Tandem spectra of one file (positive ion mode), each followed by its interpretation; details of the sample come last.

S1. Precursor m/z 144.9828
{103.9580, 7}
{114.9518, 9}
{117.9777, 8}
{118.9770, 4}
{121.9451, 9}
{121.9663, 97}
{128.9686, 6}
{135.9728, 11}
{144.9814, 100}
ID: Reads as inorganic or metal-containing ion. A better scan would help confirm this. Elutes at 10.0 min.

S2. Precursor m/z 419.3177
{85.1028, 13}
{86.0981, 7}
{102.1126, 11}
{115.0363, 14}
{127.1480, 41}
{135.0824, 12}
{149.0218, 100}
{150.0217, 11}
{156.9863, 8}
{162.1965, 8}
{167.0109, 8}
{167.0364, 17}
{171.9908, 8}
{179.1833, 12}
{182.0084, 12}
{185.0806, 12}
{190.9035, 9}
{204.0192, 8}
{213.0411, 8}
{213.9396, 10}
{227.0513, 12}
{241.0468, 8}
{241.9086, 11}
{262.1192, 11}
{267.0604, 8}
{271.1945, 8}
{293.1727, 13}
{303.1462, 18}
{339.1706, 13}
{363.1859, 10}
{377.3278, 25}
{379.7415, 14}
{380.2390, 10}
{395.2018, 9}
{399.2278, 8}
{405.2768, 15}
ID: Tentative composition C26H43O4+. Some main peaks are unassigned, so the spectrum may be mixed. Elutes at 10.0 min.

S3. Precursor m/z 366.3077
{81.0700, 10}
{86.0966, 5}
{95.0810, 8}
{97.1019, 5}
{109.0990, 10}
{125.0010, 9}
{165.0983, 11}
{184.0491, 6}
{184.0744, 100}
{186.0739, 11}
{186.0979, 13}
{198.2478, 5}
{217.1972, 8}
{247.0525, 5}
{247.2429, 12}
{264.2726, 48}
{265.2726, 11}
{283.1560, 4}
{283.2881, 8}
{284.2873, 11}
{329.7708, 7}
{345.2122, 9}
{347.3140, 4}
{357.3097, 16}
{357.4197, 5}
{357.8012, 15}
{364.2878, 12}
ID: Low-mass fragments fit 97.1019 C7H13+, 86.0966 C5H12N+, 81.0700 C6H9+. Elutes at 10.2 min.

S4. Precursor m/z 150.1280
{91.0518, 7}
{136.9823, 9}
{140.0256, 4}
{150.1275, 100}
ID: The ion is C10H16N+. Elutes at 10.2 min.

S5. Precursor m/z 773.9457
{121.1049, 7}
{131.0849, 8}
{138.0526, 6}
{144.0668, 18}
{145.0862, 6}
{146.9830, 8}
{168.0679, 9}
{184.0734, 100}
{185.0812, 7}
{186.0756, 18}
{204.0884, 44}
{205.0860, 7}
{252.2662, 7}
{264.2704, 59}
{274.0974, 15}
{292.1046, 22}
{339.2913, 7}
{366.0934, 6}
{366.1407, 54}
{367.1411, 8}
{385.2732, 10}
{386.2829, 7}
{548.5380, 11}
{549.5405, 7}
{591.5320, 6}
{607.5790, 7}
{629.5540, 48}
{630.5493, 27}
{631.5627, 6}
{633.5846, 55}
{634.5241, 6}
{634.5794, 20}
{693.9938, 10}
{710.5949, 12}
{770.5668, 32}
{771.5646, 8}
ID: Neutral losses: SO3 to 693.9938. Low-mass fragments fit 144.0668 C6H10NO3+. Elutes at 10.2 min.

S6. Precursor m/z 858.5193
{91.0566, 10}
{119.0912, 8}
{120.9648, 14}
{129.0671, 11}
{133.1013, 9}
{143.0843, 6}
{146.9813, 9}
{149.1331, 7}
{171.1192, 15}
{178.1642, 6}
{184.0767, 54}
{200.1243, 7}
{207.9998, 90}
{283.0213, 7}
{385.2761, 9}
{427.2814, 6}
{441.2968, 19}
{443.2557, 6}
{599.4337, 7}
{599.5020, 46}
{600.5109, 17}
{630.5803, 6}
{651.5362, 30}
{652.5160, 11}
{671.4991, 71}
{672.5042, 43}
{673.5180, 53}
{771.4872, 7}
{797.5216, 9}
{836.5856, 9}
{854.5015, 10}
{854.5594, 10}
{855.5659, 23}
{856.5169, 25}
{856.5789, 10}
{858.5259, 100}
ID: Low-mass fragments fit 149.1331 C11H17+, 133.1013 C10H13+. Elutes at 10.4 min.

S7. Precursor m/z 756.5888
{95.0845, 2}
{125.0003, 5} C2H6O4P+
{184.0746, 100} C5H15NO4P+
{185.0773, 4}
{361.2708, 2}
{367.3223, 11} C23H43O3+
{368.3307, 3}
{390.2842, 3}
{570.5192, 3}
{753.5742, 5}
{754.0143, 4}
{754.5482, 6}
{755.0120, 2}
ID: Tentative composition C43H83NO7P+. Class: Glycerophospholipids. Elutes at 10.5 min.

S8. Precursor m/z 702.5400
{86.0970, 4}
{93.0711, 2}
{124.9995, 5} C2H6O4P+
{167.1454, 2}
{184.0748, 100} C5H15NO4P+
{185.0777, 3}
{252.2701, 4}
{264.2713, 16} C18H34N+
{265.2749, 6}
{266.2828, 5}
{279.2741, 4}
{280.2703, 5}
{311.2673, 4}
{313.2718, 15}
{314.2796, 5}
{339.2914, 41} C21H39O3+
{340.2947, 11}
{341.3052, 3}
{364.2634, 10}
{392.2957, 4} C20H43NO4P+
{393.2998, 2}
{438.2839, 3}
{462.2901, 4}
{520.5160, 9}
{521.5070, 3}
{561.4773, 4}
{561.5249, 11} C37H69O3+
{562.5186, 3}
{562.5380, 3}
{563.5364, 3}
{682.5637, 8}
{683.5599, 2}
{698.4592, 4}
{698.9518, 9}
{699.4581, 6}
{702.5456, 34} C39H77NO7P+ (precursor)
ID: Tentative composition C39H77NO7P+. Class: Glycerophospholipids. Elutes at 10.5 min.

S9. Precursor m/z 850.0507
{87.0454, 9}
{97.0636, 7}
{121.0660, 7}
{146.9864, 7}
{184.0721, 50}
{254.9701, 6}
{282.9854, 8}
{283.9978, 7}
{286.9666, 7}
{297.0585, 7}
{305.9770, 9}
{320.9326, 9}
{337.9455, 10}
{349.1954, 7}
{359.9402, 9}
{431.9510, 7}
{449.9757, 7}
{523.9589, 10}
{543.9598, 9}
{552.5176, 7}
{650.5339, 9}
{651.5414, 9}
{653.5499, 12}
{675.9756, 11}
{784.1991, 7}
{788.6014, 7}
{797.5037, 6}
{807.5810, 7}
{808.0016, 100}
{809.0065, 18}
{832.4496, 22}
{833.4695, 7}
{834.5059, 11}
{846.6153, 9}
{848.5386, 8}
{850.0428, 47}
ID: Neutral losses: C3H6 to 808.0016. Low-mass fragments fit 121.0660 C8H9O+, 87.0454 C4H7O2+. Elutes at 10.5 min.

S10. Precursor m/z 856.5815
{81.0712, 6} C6H9+
{86.0977, 7} C5H12N+
{117.0688, 5}
{120.9634, 6}
{121.1035, 5}
{146.9834, 32} C2H5NaO4P+
{148.9831, 3}
{184.0763, 52} C12H10NO+
{207.9989, 35} C3H8NNaO6P+
{208.9960, 6}
{305.9811, 6}
{465.2478, 5}
{513.2144, 3}
{575.5046, 4}
{577.5169, 5}
{599.3953, 4}
{599.5043, 29}
{600.5055, 7}
{628.5319, 4}
{651.4549, 6} C39H65NaO4P+
{651.5333, 17}
{652.5421, 7}
{671.4954, 8}
{672.5295, 5}
{673.5215, 40}
{674.5150, 18}
{675.5261, 8}
{721.5162, 5}
{771.4862, 4}
{797.2086, 3}
{797.5150, 33} C45H75NaO8P+ (loss of C3H9N)
{798.5195, 20} C45H76NaO8P+•
{852.5419, 13}
{853.5421, 9}
{854.5401, 6}
{856.5821, 100} C48H84NNaO8P+ (precursor)
ID: Tentative composition C48H84NNaO8P+. Class: Glycerophospholipids. Elutes at 10.6 min.

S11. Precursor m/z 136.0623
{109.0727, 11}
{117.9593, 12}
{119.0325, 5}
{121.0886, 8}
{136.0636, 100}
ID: Tentative composition C5H6N5+. Elutes at 11.2 min.

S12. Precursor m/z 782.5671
{86.0977, 4} C5H12N+
{146.9828, 12}
{184.0378, 2}
{184.0745, 100} C5H15NO4P+
{185.0762, 2}
{577.5131, 4}
{578.5226, 2}
{579.5135, 3}
{599.5027, 7} C39H67O4+
{600.5118, 2}
{603.5310, 4}
{723.4886, 10}
{724.4984, 4}
{725.5042, 4}
{780.5577, 20}
{782.5673, 41} C44H81NO8P+ (precursor)
ID: Tentative composition C44H81NO8P+. Elutes at 11.2 min.

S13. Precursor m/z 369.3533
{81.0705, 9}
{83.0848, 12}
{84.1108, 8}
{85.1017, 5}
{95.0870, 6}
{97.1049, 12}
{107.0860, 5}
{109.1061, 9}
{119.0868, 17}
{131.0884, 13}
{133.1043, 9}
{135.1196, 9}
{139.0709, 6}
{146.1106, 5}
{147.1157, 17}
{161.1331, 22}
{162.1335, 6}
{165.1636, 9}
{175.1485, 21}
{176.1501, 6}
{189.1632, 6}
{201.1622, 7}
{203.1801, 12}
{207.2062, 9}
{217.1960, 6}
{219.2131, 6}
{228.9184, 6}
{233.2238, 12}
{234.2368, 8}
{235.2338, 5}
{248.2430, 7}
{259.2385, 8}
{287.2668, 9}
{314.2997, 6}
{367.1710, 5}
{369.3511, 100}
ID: Tentatively Cholesterol, CC(C)CCCC(C)C1CCC2C3CC=C4CC(O)CCC4(C)C3CCC12C or a related isomer (C27H46O, [M+H-H2O]+). Elutes at 11.3 min.

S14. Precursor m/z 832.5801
{87.0438, 12} C4H7O2+
{99.0827, 4}
{125.0022, 5}
{133.1005, 3}
{146.9816, 19} C2H5NaO4P+
{176.9610, 2}
{184.0733, 100}
{208.0041, 3}
{233.1668, 3}
{258.1693, 5}
{267.2708, 3}
{270.9931, 3}
{317.2143, 3}
{328.1401, 3}
{341.3073, 5} C21H41O3+
{489.2272, 4}
{591.3743, 3}
{627.5406, 4}
{628.5426, 5}
{649.5196, 18}
{650.5184, 11}
{651.5355, 25}
{652.5347, 6}
{652.5939, 4}
{752.6372, 3}
{773.5135, 28} C43H75NaO8P+ (loss of C3H9N)
{774.5156, 8}
{775.5255, 4}
{777.5334, 3}
{810.6691, 3}
{828.5488, 3}
{829.4324, 3}
{829.5589, 5}
{829.6472, 3}
{830.4473, 4}
{832.5834, 88} C46H84NNaO8P+ (precursor)
ID: Tentative composition C46H84NNaO8P+. Elutes at 11.3 min.

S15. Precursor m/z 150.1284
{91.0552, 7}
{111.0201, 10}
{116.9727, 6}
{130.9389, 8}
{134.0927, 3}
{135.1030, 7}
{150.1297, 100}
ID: Tentative composition C10H16N+. Elutes at 11.4 min.

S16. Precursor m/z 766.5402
{125.0014, 6} C2H6O4P+
{184.0744, 100} C5H15NO4P+
{185.0783, 20}
{186.0782, 12}
{577.5284, 4}
{578.5214, 2}
{625.5234, 7} C41H69O4+
{626.5303, 3}
{756.5585, 2}
{762.5913, 33}
{763.5190, 4}
{763.5985, 29}
{764.5205, 2}
{764.6003, 7}
{766.5359, 4} C43H77NO8P+ (precursor)
ID: Tentative composition C43H77NO8P+. Class: Glycerophospholipids. Elutes at 11.5 min.

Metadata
Organism or sample type: Mus musculus
Acquired on: maXis
Treatment: poly I:C, no Streptococcus
Material: brain
Data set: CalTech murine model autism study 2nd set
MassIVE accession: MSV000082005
